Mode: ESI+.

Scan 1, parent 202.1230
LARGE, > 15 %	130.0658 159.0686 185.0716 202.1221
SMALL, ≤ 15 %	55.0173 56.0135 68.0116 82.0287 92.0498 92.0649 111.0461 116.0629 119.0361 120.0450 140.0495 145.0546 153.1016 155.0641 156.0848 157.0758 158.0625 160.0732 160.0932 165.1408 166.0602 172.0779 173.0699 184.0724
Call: C13H16NO+; most likely C13H15NO as [M+H]+. No structure assigned. (p = 0.83). Eluted at 597 s.
Ranked candidates for C13H15NO [M+H]+: 2-butyl-1H-quinolin-4-one, CCCCc1cc(=O)c2ccccc2[nH]1 0.14; something else 0.86
Peak assignments: 202.1221 precursor; 159.0686 C10H9NO+•; 140.0495 C10H6N+ (loss of C3H10O); 130.0658 C9H8N+ (loss of C4H8O); 120.0450 C7H6NO+ (loss of C6H10); 92.0498 C6H6N+; 82.0287 C4H4NO+; 56.0135 C2H2NO+; 55.0173 C3H3O+

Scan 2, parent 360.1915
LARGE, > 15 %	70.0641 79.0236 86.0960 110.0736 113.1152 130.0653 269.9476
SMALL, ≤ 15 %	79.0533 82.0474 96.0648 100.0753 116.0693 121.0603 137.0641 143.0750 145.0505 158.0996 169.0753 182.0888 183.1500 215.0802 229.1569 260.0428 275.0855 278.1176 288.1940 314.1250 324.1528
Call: Ion formula probably C19H26N3O4+. Eluted at 596 s.

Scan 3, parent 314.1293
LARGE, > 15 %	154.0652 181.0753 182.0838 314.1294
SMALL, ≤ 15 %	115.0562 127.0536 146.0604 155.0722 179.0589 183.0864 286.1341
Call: Ranked ion formulas (unconfirmed): C20H16N3O+ (43% of fragment height). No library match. Eluted at 592 s.

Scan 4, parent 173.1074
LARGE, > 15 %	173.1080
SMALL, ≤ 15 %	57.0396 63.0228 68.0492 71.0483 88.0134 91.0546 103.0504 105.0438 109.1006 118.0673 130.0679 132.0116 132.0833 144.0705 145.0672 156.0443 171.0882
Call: Ion formula probably C11H13N2+. Eluted at 596 s.

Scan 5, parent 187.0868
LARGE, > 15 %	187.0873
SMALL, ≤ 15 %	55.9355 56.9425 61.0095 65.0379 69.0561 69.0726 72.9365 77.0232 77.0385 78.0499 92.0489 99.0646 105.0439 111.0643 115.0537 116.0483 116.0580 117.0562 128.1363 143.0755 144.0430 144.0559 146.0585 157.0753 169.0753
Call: Ion formula probably C11H11N2O+. Eluted at 593 s.

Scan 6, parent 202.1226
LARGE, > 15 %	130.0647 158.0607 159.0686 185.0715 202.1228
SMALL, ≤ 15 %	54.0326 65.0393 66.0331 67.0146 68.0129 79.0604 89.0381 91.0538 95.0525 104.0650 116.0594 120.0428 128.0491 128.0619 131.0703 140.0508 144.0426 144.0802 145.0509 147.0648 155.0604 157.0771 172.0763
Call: C13H16NO+; most likely C13H15NO as [M+H]+. No structure assigned. Class: Quinolines and derivatives. (p = 0.83). Eluted at 597 s.
Ranked candidates for C13H15NO [M+H]+: 2-butyl-1H-quinolin-4-one, CCCCc1cc(=O)c2ccccc2[nH]1 0.19; something else 0.81
Peak assignments: 202.1228 precursor; 172.0763 C11H10NO+ (loss of C2H6); 159.0686 C10H9NO+•; 158.0607 C10H8NO+ (loss of C3H8); 144.0802 C10H10N+ (loss of C3H6O); 130.0647 C9H8N+ (loss of C4H8O); 128.0491 C9H6N+ (loss of C4H10O); 91.0538 C7H7+; 89.0381 C7H5+; 68.0129 C3H2NO+; 66.0331 C4H4N+; 65.0393 C5H5+

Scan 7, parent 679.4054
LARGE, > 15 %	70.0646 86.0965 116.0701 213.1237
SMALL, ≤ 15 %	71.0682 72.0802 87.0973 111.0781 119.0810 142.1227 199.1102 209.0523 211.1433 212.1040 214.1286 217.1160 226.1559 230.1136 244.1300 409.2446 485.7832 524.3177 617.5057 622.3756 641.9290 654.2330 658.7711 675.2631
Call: Small ions: 142.1227 C8H16NO+, 86.0965 C5H12N+. Often a marker: 86.0965 (leucine or isoleucine immonium); isomers are possible. Formula: undetermined. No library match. Eluted at 593 s.

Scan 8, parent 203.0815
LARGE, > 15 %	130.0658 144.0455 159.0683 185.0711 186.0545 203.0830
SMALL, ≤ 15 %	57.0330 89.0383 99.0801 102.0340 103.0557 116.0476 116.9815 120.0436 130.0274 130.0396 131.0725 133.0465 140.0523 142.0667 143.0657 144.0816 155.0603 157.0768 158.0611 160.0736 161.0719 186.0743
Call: C11H11N2O2+; most likely C11H10N2O2 as [M+H]+. No structure assigned. (p = 0.89). Eluted at 596 s.
Ranked candidates for C11H10N2O2 [M+H]+: Vasicinone, O=c1c2ccccc2nc2n1CCC2O 0.25; something else 0.75
Peak assignments: 203.0830 precursor; 186.0545 C11H8NO2+ (loss of NH3); 185.0711 C11H9N2O+ (loss of H2O); 159.0683 C10H9NO+•; 158.0611 C10H8NO+ (loss of CH3NO); 157.0768 C10H9N2+ (loss of CH2O2); 155.0603 C10H7N2+ (loss of CH4O2); 144.0816 C10H10N+ (loss of CHNO2); 144.0455 C9H6NO+ (loss of C2H5NO); 130.0658 C9H8N+ (loss of C2H3NO2); 120.0436 C7H6NO+ (loss of C4H5NO); 102.0340 C7H4N+; 89.0383 C7H5+; 57.0330 C3H5O+

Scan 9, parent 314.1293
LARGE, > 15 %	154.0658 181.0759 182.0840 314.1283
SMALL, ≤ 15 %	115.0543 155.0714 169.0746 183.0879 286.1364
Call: Tentatively 3-(9H-pyrido[3,4-b]indol-1-ylmethyl)-1,3-dihydroindol-2-one, O=C1Nc2ccccc2C1Cc1nccc2c1[nH]c1ccccc12 (C20H15N3O, [M+H]+). (p = 0.65). Eluted at 593 s.
Ranked candidates for C20H15N3O [M+H]+: 3-(9H-pyrido[3,4-b]indol-1-ylmethyl)-1,3-dihydroindol-2-one, O=C1Nc2ccccc2C1Cc1nccc2c1[nH]c1ccccc12 0.65; something else 0.35
Peak assignments: 314.1283 precursor; 182.0840 C12H10N2+•; 181.0759 C12H9N2+; 154.0658 C11H8N+; 115.0543 C9H7+

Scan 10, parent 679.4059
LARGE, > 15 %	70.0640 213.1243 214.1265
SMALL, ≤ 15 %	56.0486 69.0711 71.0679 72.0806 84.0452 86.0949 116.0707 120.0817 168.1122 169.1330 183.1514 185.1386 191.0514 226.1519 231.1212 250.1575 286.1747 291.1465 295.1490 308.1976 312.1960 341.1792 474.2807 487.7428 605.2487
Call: Small ions: 116.0707 C5H10NO2+, 72.0806 C4H10N+. Formula: undetermined. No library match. Eluted at 595 s.

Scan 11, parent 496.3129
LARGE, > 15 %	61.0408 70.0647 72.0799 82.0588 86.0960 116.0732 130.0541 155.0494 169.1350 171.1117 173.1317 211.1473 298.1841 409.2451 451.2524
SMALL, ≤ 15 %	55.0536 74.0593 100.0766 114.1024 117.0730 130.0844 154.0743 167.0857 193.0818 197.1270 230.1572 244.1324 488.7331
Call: Small ions: 114.1024 C5H12N3+, 86.0960 C5H12N+, 70.0647 C4H8N+. Often a marker: 70.0647 (proline immonium); isomers are possible. Formula: undetermined. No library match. Eluted at 593 s.

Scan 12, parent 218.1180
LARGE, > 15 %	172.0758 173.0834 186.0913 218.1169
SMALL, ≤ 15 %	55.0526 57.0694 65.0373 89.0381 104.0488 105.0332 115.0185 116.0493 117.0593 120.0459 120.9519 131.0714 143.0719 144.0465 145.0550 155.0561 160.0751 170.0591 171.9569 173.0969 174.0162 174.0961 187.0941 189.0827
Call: Ion formula probably C13H16NO2+. (p = 0.83). Eluted at 596 s.
Peak assignments: 218.1169 precursor; 186.0913 C12H12NO+ (loss of CH4O); 173.0969 C12H13O+ (loss of CH3NO); 173.0834 C11H11NO+•; 172.0758 C11H10NO+ (loss of C2H6O); 160.0751 C10H10NO+ (loss of C3H6O); 116.0493 C8H6N+; 105.0332 C7H5O+; 104.0488 C7H6N+; 89.0381 C7H5+; 57.0694 C4H9+

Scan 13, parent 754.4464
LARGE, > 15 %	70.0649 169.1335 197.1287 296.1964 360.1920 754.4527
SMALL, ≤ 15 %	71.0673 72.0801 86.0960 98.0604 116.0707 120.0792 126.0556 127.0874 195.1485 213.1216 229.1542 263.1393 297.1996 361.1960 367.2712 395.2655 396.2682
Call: Small ions: 169.1335 C9H17N2O+, 126.0556 C6H8NO2+, 70.0649 C4H8N+. Often a marker: 70.0649 (proline immonium); isomers are possible. Formula: undetermined. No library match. Eluted at 593 s.

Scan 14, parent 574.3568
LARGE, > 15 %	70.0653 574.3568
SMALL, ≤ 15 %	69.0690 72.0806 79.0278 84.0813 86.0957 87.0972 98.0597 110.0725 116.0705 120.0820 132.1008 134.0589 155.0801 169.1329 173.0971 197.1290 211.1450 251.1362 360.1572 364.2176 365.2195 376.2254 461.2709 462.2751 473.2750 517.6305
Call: C28H49N5NaO6+; most likely C28H49N5O6 as [M+Na]+. No structure assigned. Another ion of the same compound would help confirm this. (p = 0.87). Eluted at 597 s.
Peak assignments: 574.3568 precursor; 364.2176 C12H31N5NaO6+; 211.1450 C11H19N2O2+; 197.1290 C10H17N2O2+; 173.0971 C12H13O+; 169.1329 C9H17N2O+; 155.0801 C5H12N2NaO2+; 116.0705 C5H10NO2+; 98.0597 C5H8NO+; 86.0957 C5H12N+; 84.0813 C5H10N+; 72.0806 C4H10N+; 70.0653 C4H8N+; 69.0690 C5H9+

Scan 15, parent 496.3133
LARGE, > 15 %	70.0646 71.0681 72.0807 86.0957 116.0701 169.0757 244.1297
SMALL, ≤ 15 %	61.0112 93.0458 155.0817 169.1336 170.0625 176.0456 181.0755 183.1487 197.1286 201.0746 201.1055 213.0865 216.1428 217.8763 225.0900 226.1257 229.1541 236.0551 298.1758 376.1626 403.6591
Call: Small ions: 169.1336 C9H17N2O+, 155.0817 C7H11N2O2+, 72.0807 C4H10N+. Formula: undetermined. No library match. Eluted at 594 s.

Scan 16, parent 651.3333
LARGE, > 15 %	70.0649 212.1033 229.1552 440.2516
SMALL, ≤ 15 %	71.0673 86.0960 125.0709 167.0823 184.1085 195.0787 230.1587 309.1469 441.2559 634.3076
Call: Small ions: 167.0823 C8H11N2O2+, 86.0960 C5H12N+, 70.0649 C4H8N+. Often a marker: 70.0649 (proline immonium); isomers are possible. Formula: undetermined. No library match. Eluted at 595 s.

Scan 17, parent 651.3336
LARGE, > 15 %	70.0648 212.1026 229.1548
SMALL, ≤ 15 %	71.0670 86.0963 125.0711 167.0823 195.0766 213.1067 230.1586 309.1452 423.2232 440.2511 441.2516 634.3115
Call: Small ions: 167.0823 C8H11N2O2+, 125.0711 C6H9N2O+, 86.0963 C5H12N+, 70.0648 C4H8N+. Often a marker: 70.0648 (proline immonium); isomers are possible. Formula: undetermined. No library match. Eluted at 595 s.

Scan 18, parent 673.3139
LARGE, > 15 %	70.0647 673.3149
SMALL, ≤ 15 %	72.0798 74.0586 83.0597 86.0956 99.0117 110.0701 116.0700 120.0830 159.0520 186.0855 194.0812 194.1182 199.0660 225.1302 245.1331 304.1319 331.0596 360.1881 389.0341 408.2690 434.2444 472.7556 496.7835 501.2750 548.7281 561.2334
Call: Small ions: 70.0647 C4H8N+. Often a marker: 70.0647 (proline immonium); isomers are possible. Formula: undetermined. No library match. Eluted at 596 s.

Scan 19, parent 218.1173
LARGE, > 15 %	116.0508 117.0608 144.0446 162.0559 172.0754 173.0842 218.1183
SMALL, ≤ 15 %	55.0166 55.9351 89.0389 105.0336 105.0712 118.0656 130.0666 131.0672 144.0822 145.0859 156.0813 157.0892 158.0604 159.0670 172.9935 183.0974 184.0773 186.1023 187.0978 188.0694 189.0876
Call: C13H16NO2+; most likely C13H15NO2 as [M+H]+. No structure assigned. (p = 0.80). Eluted at 596 s.
Peak assignments: 218.1183 precursor; 173.0842 C11H11NO+•; 172.0754 C11H10NO+ (loss of C2H6O); 162.0559 C9H8NO2+ (loss of C4H8); 158.0604 C10H8NO+ (loss of C3H8O); 157.0892 C11H11N+•; 156.0813 C11H10N+ (loss of C2H6O2); 144.0446 C9H6NO+ (loss of C4H10O); 118.0656 C8H8N+; 105.0336 C7H5O+; 89.0389 C7H5+

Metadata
Organism: Pseudomonas aeruginosa
Mass spectrometer: timsTOF Pro
Extract: methanol
Method: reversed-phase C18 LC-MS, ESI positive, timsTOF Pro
Strain: isolate MHH17704
Material: bacterial cell pellet
Time: grown to OD600 about 2
Medium: LB medium
Dataset: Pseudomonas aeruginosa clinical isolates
